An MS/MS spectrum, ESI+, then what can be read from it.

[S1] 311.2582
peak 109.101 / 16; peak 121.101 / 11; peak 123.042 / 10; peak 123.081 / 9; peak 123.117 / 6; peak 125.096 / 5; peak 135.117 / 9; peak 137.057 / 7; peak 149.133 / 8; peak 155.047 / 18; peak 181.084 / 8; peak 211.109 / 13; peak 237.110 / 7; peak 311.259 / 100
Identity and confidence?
Tentative composition C19H35O3+. Estimated probability 0.79. Retention time: 435 s.
Fragment ions: 109.101: C8H13+; 121.101: C9H13+ (C10H22O3 lost); 123.081: C8H11O+ (C11H24O2 lost); 123.117: C9H15+ (C10H20O3 lost); 125.096: C8H13O+ (C11H22O2 lost); 135.117: C10H15+ (C9H20O3 lost); 149.133: C11H17+ (C8H18O3 lost); 311.259: C19H35O3+ (precursor)

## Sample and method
Sample origin: Mitsuaria sp. BK037
Instrument: Q Exactive
Preparation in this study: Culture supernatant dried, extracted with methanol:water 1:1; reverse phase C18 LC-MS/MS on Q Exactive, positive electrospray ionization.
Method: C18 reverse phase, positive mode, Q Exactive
Medium: R2A
Strain: Mitsuaria sp. BK037
Material: culture supernatant
Extract: methanol-water (1:1)
Project: Populus trees 153 microbial isolates
Tags: Populus tree, Plant-microbiome
